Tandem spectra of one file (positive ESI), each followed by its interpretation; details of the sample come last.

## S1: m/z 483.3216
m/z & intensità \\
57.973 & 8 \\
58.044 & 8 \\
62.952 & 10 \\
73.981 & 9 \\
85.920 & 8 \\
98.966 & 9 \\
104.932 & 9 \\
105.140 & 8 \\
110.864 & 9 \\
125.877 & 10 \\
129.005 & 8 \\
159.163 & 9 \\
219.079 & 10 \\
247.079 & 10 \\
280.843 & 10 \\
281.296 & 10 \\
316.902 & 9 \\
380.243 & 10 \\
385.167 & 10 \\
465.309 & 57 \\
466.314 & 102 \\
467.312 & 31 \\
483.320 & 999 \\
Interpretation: Tentative composition C29H43N2O4+. A better scan would help confirm this. Elutes at 384 s.

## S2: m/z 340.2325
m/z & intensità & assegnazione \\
59.049 & 28 &  \\
89.059 & 115 & C4H9O2+ \\
101.095 & 55 & C6H13O+ \\
103.075 & 45 & C5H11O2+ \\
117.054 & 999 & C5H9O3+ \\
133.085 & 39 &  \\
145.122 & 121 & C8H17O2+ \\
161.080 & 90 & C7H13O4+ \\
186.184 & 21 &  \\
189.148 & 28 &  \\
267.142 & 46 & C11H23O7+ loss of C4H11N \\
322.247 & 36 &  \\
322.308 & 74 &  \\
Interpretation: [M+NH4]+ of C15H30O7, probably CCCCOCCOCCOCCOCCOCC(=O)OC. Likely class: Carboxylic acids and derivatives. Estimated probability 0.73. Elutes at 393 s.
Chance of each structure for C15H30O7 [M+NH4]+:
- CCCCOCCOCCOCCOCCOCC(=O)OC: 73%
- not listed: 27%

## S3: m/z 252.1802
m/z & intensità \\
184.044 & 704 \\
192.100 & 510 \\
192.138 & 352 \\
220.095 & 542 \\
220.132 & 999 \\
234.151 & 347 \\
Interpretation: Tentative composition C11H26NO5+. This ion alone may not settle the call. Elutes at 379 s.

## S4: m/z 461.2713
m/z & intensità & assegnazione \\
389.249 & 294 & C18H38NaO7+ loss of C3H4O2 \\
390.253 & 57 &  \\
461.270 & 999 & precursor \\
Interpretation: Likely formula C21H42O9 ([M+Na]+, ion C21H42NaO9+). A better scan would help confirm this. Estimated probability 0.92. Elutes at 394 s.
Chance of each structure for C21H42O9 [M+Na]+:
- CCCCCCOCCOCCOCCOCCOCCOCCOCCC(=O)O: 42%
- CC(O)COC(C)COC(C)COC(C)COC(C)COC(C)COCCC(=O)O: 6%
- not listed: 52%

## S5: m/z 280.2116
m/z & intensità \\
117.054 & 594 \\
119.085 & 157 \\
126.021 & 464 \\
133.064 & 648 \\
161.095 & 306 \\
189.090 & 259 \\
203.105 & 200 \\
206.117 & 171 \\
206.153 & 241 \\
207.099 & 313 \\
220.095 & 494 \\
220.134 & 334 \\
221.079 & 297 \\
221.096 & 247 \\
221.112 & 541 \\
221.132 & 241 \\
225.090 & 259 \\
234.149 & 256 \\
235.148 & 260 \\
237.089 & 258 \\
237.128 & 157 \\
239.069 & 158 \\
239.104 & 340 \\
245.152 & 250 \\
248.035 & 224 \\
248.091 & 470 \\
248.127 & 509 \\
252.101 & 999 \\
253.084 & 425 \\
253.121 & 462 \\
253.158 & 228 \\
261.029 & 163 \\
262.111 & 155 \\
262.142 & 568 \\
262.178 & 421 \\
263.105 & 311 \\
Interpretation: Tentative composition C13H30NO5+. This spectrum alone may not be enough to confirm it. Elutes at 377 s.

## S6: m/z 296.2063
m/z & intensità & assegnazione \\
59.049 & 26 &  \\
89.059 & 128 & C4H9O2+ \\
101.095 & 39 &  \\
117.054 & 999 & C5H9O3+ \\
145.122 & 146 & C8H17O2+ \\
147.101 & 30 &  \\
161.080 & 37 &  \\
163.096 & 55 & C7H15O4+ \\
223.117 & 90 & C9H19O6+ loss of C4H11N \\
236.127 & 24 &  \\
264.120 & 26 &  \\
279.180 & 25 &  \\
296.204 & 26 & precursor \\
Interpretation: [M+NH4]+ of C13H26O6; best candidate, uncertain: methyl 2-[2-[2-(2-butoxyethoxy)ethoxy]ethoxy]acetate, CCCCOCCOCCOCCOCC(=O)OC. Estimated probability 0.66. Elutes at 386 s.
Chance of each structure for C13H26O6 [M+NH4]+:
- methyl 2-[2-[2-(2-butoxyethoxy)ethoxy]ethoxy]acetate, CCCCOCCOCCOCCOCC(=O)OC: 66%
- not listed: 34%

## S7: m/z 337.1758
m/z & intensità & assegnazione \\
97.028 & 37 &  \\
129.054 & 21 &  \\
151.075 & 46 & C9H11O2+ \\
180.065 & 56 & C9H10NO3+ \\
207.137 & 30 &  \\
235.132 & 220 & C14H19O3+ \\
277.154 & 611 & C15H21N2O3+ loss of C2H4O2 \\
278.158 & 46 &  \\
295.165 & 43 & C15H23N2O4+ loss of C2H2O \\
305.148 & 999 & C16H21N2O4+ loss of CH4O \\
306.152 & 73 &  \\
319.227 & 28 &  \\
323.159 & 40 &  \\
Interpretation: Tentative composition C17H25N2O5+. Estimated probability 0.77. Elutes at 382 s.

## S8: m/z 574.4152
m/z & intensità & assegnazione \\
52.906 & 32 &  \\
55.957 & 34 &  \\
59.049 & 68 & C3H7O+ \\
73.065 & 53 & C4H9O+ \\
79.911 & 33 &  \\
89.060 & 56 & C4H9O2+ \\
96.008 & 38 &  \\
101.918 & 37 &  \\
104.107 & 43 &  \\
117.054 & 139 & C5H9O3+ \\
131.070 & 999 & C6H11O3+ \\
133.086 & 89 & C6H13O3+ \\
151.199 & 39 &  \\
152.021 & 36 &  \\
175.096 & 92 & C8H15O4+ \\
184.073 & 131 & C9H12O4+• \\
197.226 & 39 &  \\
251.253 & 41 &  \\
328.954 & 38 &  \\
395.257 & 40 &  \\
Interpretation: Likely formula C27H56O11 ([M+NH4]+, ion C27H60NO11+). Likely class: Organooxygen compounds. Estimated probability 0.80. Elutes at 391 s.
Chance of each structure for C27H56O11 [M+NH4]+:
- CCCCCCCOCCOCCOCCOCCOCCOCCOCCOCCOCCOCCO: 18%
- CCCCCCOCCOCCOCCOCCOCCOCCOCCOCCOCCOCCOC: 4%
- not listed: 78%

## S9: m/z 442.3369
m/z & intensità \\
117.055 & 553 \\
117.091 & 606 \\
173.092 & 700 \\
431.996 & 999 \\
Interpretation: The ion is C21H48NO8+. A better scan would help confirm this. Elutes at 389 s.

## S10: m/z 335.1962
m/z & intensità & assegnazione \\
108.080 & 90 & C7H10N+ \\
126.091 & 120 & C7H12NO+ \\
150.091 & 223 & C9H12NO+ \\
178.086 & 305 & C10H12NO2+ \\
182.117 & 999 & C10H16NO2+ \\
183.120 & 62 &  \\
210.112 & 137 & C11H16NO3+ \\
233.165 & 26 &  \\
261.160 & 38 &  \\
275.175 & 205 & C16H23N2O2+ loss of C2H4O2 \\
276.178 & 21 &  \\
285.159 & 22 &  \\
293.185 & 20 &  \\
303.169 & 124 & C17H23N2O3+ loss of CH4O \\
307.200 & 40 & C17H27N2O3+ loss of CO \\
Interpretation: Likely formula C18H26N2O4 ([M+H]+, ion C18H27N2O4+). Estimated probability 0.85. Elutes at 376 s.

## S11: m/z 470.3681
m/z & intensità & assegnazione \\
58.944 & 89 &  \\
59.049 & 697 & C3H7O+ \\
89.059 & 64 & C4H9O2+ \\
106.020 & 59 &  \\
107.086 & 76 & C8H11+ \\
113.952 & 54 &  \\
115.075 & 166 & C6H11O2+ \\
117.054 & 111 & C5H9O3+ \\
117.090 & 999 & C6H13O2+ \\
131.070 & 129 & C6H11O3+ \\
133.086 & 108 & C6H13O3+ \\
150.090 & 63 & C9H12NO+ \\
158.117 & 56 & C8H16NO2+ \\
166.812 & 63 &  \\
175.132 & 364 & C9H19O3+ \\
177.112 & 87 & C8H17O4+ \\
186.232 & 62 &  \\
207.139 & 98 &  \\
231.961 & 63 &  \\
233.174 & 163 & C12H25O4+ \\
268.120 & 66 &  \\
306.049 & 62 &  \\
399.786 & 63 &  \\
408.270 & 55 &  \\
455.995 & 113 &  \\
Interpretation: Likely formula C23H48O8 ([M+NH4]+, ion C23H52NO8+). Likely class: Organooxygen compounds. Estimated probability 0.90. Elutes at 393 s.
Chance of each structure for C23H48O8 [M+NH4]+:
- CCOCC(C)OCC(C)OCC(C)OCC(C)OCC(C)OCC(C)OCC(C)O: 18%
- CCOC(C)COC(C)COC(C)COC(C)COC(C)COC(C)COC(C)CO: 18%
- not listed: 64%

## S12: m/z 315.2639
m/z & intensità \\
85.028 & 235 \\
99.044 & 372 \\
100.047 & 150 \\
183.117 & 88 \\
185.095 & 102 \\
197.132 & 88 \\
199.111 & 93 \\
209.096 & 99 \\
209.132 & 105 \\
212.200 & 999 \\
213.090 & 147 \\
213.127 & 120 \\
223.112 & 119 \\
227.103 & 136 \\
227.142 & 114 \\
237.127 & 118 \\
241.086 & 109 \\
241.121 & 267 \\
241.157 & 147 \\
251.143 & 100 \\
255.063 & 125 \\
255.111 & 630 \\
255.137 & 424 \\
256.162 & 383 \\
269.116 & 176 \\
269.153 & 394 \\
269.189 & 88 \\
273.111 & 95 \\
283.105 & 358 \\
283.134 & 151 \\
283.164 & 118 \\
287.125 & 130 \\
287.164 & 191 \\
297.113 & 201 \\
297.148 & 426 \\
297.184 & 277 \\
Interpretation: Tentative composition C17H35N2O3+. A better scan would help confirm this. Elutes at 376 s.

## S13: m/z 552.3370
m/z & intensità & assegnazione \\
68.955 & 56 &  \\
87.044 & 162 & C4H7O2+ \\
89.059 & 519 & C4H9O2+ \\
93.070 & 111 & C7H9+ \\
103.039 & 98 & C4H7O3+ \\
104.107 & 84 &  \\
107.921 & 52 &  \\
120.908 & 53 &  \\
121.064 & 999 & C8H9O+ \\
121.101 & 83 & C9H13+ \\
125.053 & 52 &  \\
133.086 & 510 & C6H13O3+ \\
135.080 & 65 & C9H11O+ \\
147.080 & 182 & C10H11O+ \\
149.097 & 108 &  \\
152.026 & 57 &  \\
165.090 & 622 & C10H13O2+ \\
167.106 & 68 & C10H15O2+ \\
171.099 & 55 &  \\
177.112 & 141 &  \\
181.086 & 66 &  \\
184.074 & 192 &  \\
209.117 & 199 & C12H17O3+ \\
218.118 & 55 &  \\
247.095 & 55 & C14H15O4+ \\
259.131 & 57 & C16H19O3+ \\
273.150 & 57 &  \\
298.108 & 82 &  \\
326.020 & 66 &  \\
332.150 & 56 &  \\
348.715 & 100 &  \\
452.172 & 56 &  \\
511.101 & 63 &  \\
534.234 & 153 &  \\
Interpretation: [M+NH4]+ of C26H46O11, probably OCCOCCOCCOCCOCCOCCOCCOCCOCCOCCOc1ccccc1. Estimated probability 0.71. Elutes at 381 s.
Chance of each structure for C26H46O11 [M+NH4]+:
- OCCOCCOCCOCCOCCOCCOCCOCCOCCOCCOc1ccccc1: 71%
- not listed: 29%

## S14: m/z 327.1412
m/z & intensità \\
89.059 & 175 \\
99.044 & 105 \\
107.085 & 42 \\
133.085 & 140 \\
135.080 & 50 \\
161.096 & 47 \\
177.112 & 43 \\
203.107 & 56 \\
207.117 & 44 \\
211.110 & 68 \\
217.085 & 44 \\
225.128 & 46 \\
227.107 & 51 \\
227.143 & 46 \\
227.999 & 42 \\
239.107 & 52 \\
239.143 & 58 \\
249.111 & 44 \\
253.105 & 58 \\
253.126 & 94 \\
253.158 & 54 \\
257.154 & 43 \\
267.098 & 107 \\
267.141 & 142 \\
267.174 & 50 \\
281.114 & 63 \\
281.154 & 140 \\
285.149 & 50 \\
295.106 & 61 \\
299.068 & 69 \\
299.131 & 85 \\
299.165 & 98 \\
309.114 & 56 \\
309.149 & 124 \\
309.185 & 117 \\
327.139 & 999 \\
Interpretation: Tentative composition C14H24NaO7+. A better scan would help confirm this. Elutes at 379 s.

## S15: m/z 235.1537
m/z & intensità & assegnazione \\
59.049 & 59 & C3H7O+ \\
87.044 & 29 &  \\
89.059 & 32 &  \\
103.075 & 54 & C5H11O2+ \\
107.070 & 38 &  \\
117.054 & 999 & C5H9O3+ \\
119.085 & 33 &  \\
133.064 & 43 & C9H9O+ \\
133.101 & 49 & C10H13+ \\
147.080 & 60 & C10H11O+ loss of CH12O4 \\
147.116 & 49 &  \\
151.039 & 55 &  \\
151.075 & 56 & C9H11O2+ loss of C2H12O3 \\
157.100 & 35 &  \\
161.060 & 47 &  \\
161.095 & 84 &  \\
161.132 & 93 &  \\
175.075 & 141 &  \\
175.111 & 156 &  \\
175.148 & 61 &  \\
179.071 & 36 &  \\
189.090 & 47 &  \\
189.127 & 80 &  \\
193.085 & 54 &  \\
193.121 & 51 &  \\
203.070 & 70 &  \\
203.106 & 66 &  \\
203.143 & 58 &  \\
207.082 & 41 &  \\
207.101 & 52 &  \\
207.120 & 42 &  \\
207.135 & 50 &  \\
217.085 & 66 &  \\
217.121 & 147 &  \\
217.158 & 54 &  \\
224.060 & 33 &  \\
Interpretation: Likely formula C11H22O5 ([M+H]+, ion C11H23O5+). Estimated probability 0.78. Elutes at 378 s.

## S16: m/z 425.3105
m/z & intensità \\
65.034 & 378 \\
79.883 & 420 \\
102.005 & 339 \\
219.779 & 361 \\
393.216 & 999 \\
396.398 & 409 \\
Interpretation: Tentative composition C21H45O8+. A better scan would help confirm this. Elutes at 388 s.

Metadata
Source given for the study: environmental samples
Instrument: LTQ Orbitrap Elite
Run details: extract: PPL solid-phase extraction; material: seawater or river water; method: LC-MS/MS positive mode, LTQ Orbitrap Elite; latitude and longitude as deposited: 32.54 N, 117.13 W; site: Border Field; setting: surf zone
Dataset: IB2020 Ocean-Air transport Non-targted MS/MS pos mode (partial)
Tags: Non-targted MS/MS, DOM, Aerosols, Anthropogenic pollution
